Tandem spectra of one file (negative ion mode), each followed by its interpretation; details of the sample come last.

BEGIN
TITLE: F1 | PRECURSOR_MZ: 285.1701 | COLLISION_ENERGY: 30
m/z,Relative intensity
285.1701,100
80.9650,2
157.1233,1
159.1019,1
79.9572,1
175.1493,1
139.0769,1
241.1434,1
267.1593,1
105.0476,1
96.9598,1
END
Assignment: The ion is C15H25O5-. Confidence 0.94. Elutes at 219 s.
Peak formulas, by exact mass: 139.0769 C8H11O2- (loss of C7H14O3); 157.1233 C9H17O2- (loss of C6H8O3); 159.1019 C8H15O3- (loss of C7H10O2); 175.1493 C13H19- (loss of C2H6O5); 241.1434 C13H21O4- (loss of C2H4O); 267.1593 C15H23O4- (loss of H2O); 285.1701 C15H25O5- precursor

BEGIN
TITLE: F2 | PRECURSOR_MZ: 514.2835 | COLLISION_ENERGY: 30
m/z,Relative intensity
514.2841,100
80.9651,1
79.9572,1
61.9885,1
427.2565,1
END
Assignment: Tentative composition C26H44NO7S-. Class: Steroids and steroid derivatives. Confidence 0.81. Elutes at 219 s.
Peak formulas, by exact mass: 80.9651 HO3S-; 427.2565 C22H37NO7-•; 514.2841 C26H44NO7S- precursor

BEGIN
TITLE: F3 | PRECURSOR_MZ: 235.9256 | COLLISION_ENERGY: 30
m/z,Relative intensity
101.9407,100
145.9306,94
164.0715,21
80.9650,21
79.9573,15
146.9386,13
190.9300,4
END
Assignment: Likely inorganic or metal-containing ion. Confidence 0.80. Elutes at 219 s.

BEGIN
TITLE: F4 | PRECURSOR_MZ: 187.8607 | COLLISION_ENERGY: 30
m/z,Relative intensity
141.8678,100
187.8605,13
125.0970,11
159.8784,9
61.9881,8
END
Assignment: Likely inorganic or metal-containing ion. Confidence 0.80. Elutes at 220 s.

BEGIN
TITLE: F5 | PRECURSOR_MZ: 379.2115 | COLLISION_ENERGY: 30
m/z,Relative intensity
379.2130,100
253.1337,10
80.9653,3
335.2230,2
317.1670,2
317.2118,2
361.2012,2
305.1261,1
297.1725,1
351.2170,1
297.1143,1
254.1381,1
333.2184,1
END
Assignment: Tentative composition C21H31O6-. This scan alone may not settle the call. Elutes at 221 s.

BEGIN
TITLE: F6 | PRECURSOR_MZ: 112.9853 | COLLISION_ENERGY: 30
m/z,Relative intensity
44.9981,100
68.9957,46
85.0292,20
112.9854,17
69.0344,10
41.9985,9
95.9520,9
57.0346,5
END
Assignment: Ion C2F3O2-, likely [M-H]- of C2HF3O2; structure open. Elutes at 221 s.

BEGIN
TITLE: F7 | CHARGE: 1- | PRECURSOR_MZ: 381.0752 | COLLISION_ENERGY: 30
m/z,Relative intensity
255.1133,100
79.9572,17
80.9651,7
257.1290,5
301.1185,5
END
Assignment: Ranked ion formulas (unconfirmed): C16H17N2O7S-, score 0.86. The first would be C16H18N2O7S as [M-H]-. If C16H17N2O7S-: assigned ions: 301.1185 C16H17N2O4-, 257.1290 C15H17N2O2-, 255.1133 C15H15N2O2-, 80.9651 HO3S-. Elutes at 221 s.

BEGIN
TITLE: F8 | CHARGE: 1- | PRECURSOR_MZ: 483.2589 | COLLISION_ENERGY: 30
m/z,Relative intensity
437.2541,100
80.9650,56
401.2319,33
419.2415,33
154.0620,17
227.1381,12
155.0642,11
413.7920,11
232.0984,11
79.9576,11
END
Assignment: The ion is C25H39O9-. Elutes at 222 s.

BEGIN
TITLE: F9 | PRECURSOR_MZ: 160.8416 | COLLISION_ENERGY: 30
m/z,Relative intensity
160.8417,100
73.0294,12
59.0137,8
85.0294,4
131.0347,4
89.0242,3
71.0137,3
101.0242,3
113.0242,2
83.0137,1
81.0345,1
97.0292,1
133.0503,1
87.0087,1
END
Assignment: Unassigned. Elutes at 222 s.

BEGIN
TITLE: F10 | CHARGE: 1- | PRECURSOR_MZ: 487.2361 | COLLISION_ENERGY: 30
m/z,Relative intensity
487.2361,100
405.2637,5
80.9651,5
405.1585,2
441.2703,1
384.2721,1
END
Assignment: Tentative composition C24H39O8S-. Class: Steroids and steroid derivatives. Confidence 0.89. Elutes at 222 s.
Peak formulas, by exact mass: 80.9651 HO3S-; 405.1585 C18H29O8S- (loss of C6H10); 405.2637 C24H37O5- (loss of H2O3S); 487.2361 C24H39O8S- precursor

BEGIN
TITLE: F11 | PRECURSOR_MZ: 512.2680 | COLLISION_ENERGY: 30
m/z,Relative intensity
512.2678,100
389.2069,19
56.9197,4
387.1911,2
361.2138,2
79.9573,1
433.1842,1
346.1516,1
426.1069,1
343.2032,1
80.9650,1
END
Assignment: Tentative composition C26H42NO7S-. This spectrum alone may not be enough to confirm it. Elutes at 222 s.

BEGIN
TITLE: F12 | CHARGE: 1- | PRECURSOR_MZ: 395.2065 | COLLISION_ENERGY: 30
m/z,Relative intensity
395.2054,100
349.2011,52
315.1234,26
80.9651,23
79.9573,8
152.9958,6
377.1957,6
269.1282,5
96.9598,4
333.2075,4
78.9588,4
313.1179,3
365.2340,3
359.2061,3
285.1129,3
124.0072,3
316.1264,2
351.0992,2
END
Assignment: Tentative composition C21H31O7-. Confidence 0.86. Elutes at 224 s.
Peak formulas, by exact mass: 315.1234 C18H19O5- (loss of C3H12O2); 349.2011 C20H29O5- (loss of CH2O2); 377.1957 C21H29O6- (loss of H2O); 395.2054 C21H31O7- precursor

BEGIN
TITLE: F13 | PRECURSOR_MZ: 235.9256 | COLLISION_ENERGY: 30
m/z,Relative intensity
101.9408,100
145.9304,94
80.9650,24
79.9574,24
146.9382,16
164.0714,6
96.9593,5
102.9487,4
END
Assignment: Likely inorganic or metal-containing ion. Confidence 0.80. Elutes at 224 s.

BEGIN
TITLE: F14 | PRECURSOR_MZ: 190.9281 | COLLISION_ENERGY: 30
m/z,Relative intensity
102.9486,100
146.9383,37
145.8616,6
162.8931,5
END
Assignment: Likely inorganic or metal-containing ion. Confidence 0.80. Elutes at 224 s.

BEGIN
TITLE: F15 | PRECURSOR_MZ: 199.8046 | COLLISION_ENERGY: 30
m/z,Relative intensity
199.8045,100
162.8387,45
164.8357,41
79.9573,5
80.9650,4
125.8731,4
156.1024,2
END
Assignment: Likely inorganic or metal-containing ion. Confidence 0.80. Elutes at 224 s.

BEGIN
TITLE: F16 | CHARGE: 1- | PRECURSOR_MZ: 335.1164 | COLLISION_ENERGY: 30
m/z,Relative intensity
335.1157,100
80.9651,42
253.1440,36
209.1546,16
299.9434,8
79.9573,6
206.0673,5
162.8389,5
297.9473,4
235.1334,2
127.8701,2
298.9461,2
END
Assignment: Ranked ion formulas (unconfirmed): C14H23O7S-, score 0.89. The first would be C14H24O7S as [M-H]-. If C14H23O7S-: assigned ions: 253.1440 C14H21O4-, 235.1334 C14H19O3-, 209.1546 C13H21O2-, 80.9651 HO3S-. Elutes at 224 s.

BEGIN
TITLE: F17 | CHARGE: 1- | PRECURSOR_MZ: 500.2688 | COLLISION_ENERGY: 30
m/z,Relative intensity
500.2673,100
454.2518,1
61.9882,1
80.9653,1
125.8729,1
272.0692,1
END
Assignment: Tentative composition C25H42NO7S-. This scan alone may not settle the call. Confidence 0.73. Elutes at 224 s.
Peak formulas, by exact mass: 80.9653 HO3S-; 272.0692 C15H12O5-•; 500.2673 C25H42NO7S- precursor

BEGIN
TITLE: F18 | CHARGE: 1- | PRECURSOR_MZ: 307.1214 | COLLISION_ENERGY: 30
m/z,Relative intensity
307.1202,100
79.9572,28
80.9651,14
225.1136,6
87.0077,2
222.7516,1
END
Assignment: Ion C13H23O6S-, likely [M-H]- of C13H24O6S; structure open. Confidence 0.75. Elutes at 224 s.
Peak formulas, by exact mass: 80.9651 HO3S-; 87.0077 C3H3O3-; 225.1136 C12H17O4- (loss of CH6O2S); 307.1202 C13H23O6S- precursor

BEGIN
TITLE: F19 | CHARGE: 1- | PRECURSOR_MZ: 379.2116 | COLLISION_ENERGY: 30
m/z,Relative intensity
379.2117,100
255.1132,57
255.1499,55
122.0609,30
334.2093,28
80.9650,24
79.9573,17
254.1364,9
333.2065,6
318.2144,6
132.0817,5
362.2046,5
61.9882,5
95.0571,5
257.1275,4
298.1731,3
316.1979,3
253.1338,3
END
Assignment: The ion is C21H31O6-. This scan alone may not settle the call. Some main peaks are unassigned, so the spectrum may be mixed. Elutes at 225 s.

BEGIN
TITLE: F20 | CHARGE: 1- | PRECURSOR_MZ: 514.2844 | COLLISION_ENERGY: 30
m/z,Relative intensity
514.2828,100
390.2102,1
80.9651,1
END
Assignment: Tentative composition C26H44NO7S-. This scan alone may not settle the call. Elutes at 225 s.

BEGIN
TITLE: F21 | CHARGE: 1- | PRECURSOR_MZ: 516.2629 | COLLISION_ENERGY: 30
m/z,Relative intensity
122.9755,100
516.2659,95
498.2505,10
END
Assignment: Ranked ion formulas (unconfirmed): C25H42NO8S-, score 0.59. The first would be C25H43NO8S as [M-H]-. Elutes at 225 s.

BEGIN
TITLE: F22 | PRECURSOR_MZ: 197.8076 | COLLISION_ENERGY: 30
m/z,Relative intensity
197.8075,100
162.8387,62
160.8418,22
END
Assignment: Likely inorganic or metal-containing ion. This scan alone may not settle the call. Confidence 0.78. Elutes at 225 s.

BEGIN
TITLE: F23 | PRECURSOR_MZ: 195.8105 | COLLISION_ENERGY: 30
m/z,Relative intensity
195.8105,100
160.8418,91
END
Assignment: Likely inorganic or metal-containing ion. Confidence 0.80. Elutes at 225 s.

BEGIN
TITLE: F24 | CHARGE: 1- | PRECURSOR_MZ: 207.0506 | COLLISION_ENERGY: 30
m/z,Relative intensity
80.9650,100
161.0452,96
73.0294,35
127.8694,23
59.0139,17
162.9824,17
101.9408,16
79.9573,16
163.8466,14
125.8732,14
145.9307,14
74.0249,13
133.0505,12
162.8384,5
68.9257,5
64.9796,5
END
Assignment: The ion is C7H11O7-. Some main peaks are unassigned, so the spectrum may be mixed. Elutes at 226 s.

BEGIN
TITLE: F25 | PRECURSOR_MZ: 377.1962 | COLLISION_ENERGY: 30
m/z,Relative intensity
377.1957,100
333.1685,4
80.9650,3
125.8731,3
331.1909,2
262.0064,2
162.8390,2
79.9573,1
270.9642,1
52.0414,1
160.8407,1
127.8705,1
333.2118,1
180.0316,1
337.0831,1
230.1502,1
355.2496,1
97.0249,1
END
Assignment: Tentative composition C21H29O6-. Elutes at 226 s.

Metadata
Organism or sample type: Mus musculus
Mass spectrometer: Thermo Orbitrap Exploris 120
Run details: dose: 12 mg/kg; treatment: sodium fluoride (gavage); extract: 80% methanol-water; material: ileal contents; strain: C57BL/6J; time: 8 weeks
Title: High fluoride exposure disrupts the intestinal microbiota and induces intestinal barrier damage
